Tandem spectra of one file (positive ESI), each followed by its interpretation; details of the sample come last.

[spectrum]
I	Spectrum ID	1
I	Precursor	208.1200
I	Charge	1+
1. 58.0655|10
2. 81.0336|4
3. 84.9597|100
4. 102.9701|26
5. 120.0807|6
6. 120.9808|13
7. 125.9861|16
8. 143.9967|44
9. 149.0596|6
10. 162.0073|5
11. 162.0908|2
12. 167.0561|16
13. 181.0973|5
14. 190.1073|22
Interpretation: Fragments with one fitting formula: 58.0655 C3H8N+. No formula scored well. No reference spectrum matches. Retention 287 s.

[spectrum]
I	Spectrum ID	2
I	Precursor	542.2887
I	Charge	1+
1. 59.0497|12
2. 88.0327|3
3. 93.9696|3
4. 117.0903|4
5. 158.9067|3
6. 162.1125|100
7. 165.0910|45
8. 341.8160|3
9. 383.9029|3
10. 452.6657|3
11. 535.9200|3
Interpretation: Fragments with one fitting formula: 162.1125 C7H16NO3+, 59.0497 C3H7O+. Formula candidates: C34H40NO5+, score 0.34. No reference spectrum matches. Retention 293 s.

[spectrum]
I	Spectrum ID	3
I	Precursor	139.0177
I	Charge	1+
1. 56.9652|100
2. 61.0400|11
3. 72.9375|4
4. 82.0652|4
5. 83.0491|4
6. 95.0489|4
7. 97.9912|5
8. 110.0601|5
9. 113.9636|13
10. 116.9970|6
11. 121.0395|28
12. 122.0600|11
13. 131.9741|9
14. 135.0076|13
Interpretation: Probably not a sample metabolite as such: calcium adduct ion, CaC4H7N2O+. A better scan would help confirm this. Retention 300 s.

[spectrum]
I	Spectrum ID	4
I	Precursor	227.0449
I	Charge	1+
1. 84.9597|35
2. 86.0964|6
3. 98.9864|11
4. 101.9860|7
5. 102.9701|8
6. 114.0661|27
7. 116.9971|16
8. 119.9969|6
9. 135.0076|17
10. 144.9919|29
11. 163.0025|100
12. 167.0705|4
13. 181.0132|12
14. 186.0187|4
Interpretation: No formula scored well. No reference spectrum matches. Retention 293 s.

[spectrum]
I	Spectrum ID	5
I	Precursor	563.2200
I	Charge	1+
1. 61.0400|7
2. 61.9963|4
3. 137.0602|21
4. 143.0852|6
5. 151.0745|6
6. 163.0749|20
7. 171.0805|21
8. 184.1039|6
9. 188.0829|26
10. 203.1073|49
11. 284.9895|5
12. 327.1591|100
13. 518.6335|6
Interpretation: Fragments with one fitting formula: 143.0852 C11H11+, 137.0602 C8H9O2+. No formula scored well. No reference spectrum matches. Retention 298 s.

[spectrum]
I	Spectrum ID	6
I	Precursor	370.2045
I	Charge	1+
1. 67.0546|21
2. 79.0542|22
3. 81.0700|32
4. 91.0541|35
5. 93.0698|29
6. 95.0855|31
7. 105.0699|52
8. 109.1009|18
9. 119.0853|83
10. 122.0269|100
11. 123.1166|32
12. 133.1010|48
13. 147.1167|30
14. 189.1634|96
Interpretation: Likely formula C19H31NO4S ([M+H]+, ion C19H32NO4S+). Retention 294 s.
Structure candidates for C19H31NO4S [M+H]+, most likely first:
- 14% CCCCCCCC=CC=CC=CC(CC(=O)O)SCC(N)C(=O)O (in silico)
- 86% something else

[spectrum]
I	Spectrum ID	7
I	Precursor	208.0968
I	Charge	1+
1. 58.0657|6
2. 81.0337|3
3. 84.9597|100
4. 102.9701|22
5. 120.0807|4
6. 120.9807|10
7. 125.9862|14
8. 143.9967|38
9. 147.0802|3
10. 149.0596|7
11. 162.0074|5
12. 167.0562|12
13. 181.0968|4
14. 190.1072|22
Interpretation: Probably not a sample metabolite as such: calcium adduct ion, CaC5H18N3O3+. Retention 293 s.

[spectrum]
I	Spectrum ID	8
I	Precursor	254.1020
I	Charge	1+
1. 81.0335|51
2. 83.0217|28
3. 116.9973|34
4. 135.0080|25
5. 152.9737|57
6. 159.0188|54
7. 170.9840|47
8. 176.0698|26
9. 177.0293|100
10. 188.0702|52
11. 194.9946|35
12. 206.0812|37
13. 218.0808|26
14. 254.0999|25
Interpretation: Probably not a sample metabolite as such: calcium adduct ion, CaC6H20N3O5+. Retention 301 s.

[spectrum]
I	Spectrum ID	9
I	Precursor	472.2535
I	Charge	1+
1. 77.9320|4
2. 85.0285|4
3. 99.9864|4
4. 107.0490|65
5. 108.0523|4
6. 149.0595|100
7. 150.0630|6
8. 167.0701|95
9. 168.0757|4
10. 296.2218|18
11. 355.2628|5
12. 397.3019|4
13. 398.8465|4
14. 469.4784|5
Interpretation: Losses from the precursor: C6H8O6 to 296.2218. Likely formula C23H34O9 ([M+NH4]+, ion C23H38NO9+). Retention 297 s.
Structure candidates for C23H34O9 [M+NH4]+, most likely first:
- 19% CC(C)(C)c1cc(CCC(=O)OC2OC(C(=O)O)C(O)C(O)C2O)cc(C(C)(C)C)c1O (in silico)
- 81% something else

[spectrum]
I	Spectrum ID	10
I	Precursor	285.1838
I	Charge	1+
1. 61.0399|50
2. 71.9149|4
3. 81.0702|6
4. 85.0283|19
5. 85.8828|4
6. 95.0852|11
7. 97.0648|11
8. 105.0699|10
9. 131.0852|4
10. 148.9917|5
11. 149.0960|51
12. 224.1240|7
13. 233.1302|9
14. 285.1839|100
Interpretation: Best ion formula, uncertain: C19H25O2+. Retention 296 s.

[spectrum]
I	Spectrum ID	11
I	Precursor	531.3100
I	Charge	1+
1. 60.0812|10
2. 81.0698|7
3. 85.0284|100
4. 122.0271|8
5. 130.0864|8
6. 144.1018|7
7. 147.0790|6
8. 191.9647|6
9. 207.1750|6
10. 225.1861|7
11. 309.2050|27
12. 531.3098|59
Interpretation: Fragments with one fitting formula: 144.1018 C7H14NO2+, 130.0864 C6H12NO2+, 85.0284 C4H5O2+, 81.0698 C6H9+, 60.0812 C3H10N+. No formula scored well. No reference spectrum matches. Retention 298 s.

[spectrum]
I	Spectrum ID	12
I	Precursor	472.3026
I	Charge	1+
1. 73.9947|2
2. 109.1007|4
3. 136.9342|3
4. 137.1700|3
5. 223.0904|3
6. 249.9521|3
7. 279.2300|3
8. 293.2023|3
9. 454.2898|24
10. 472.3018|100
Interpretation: The ion is C26H43NNaO5+. A better scan would help confirm this. Retention 288 s.

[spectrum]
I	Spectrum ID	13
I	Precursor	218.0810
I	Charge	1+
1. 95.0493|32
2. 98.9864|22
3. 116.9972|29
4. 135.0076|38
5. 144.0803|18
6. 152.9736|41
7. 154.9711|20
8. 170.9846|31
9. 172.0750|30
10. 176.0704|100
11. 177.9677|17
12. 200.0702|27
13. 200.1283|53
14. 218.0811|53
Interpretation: Losses from the precursor: H2O to 200.0702, C2H2O to 176.0704, CH2O2 to 172.0750, C2H2O3 to 144.0803. Best ion formula, uncertain: C12H12NO3+. This spectrum alone may not be enough to confirm it. Retention 292 s.

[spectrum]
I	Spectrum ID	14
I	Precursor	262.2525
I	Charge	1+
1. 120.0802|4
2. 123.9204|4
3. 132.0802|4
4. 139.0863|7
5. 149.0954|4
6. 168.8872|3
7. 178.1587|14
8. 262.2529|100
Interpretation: Peaks explained: 178.1587 C12H20N+, 120.0802 C8H10N+. Best ion formula, uncertain: C18H32N+. Retention 300 s.

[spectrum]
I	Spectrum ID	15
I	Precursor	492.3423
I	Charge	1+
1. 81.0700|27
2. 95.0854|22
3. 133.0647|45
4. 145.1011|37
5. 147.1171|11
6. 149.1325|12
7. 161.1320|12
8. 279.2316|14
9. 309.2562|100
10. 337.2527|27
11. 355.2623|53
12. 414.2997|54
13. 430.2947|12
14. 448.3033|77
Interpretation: Likely formula C27H45N3O5 ([M+H]+, ion C27H46N3O5+). A better scan would help confirm this. Retention 288 s.
Structure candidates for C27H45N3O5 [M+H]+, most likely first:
- 11% CC(CCC(=O)NCC(=O)O)C1CCC2C3C(O)CC4CC(NC(N)=O)CCC4(C)C3CCC12C (in silico)
- 89% something else

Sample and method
Species: Homo sapiens
Instrument: Q Exactive
Preparation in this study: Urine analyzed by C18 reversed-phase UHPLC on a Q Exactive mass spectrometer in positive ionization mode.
Clinical group: type 1 diabetes
Material: urine
Method: C18 RP-UHPLC positive mode, Q Exactive
Title: SEED Grants - - Urine
Keywords: GNPS, Urine, SEED Grants, Metabolomics
Accession: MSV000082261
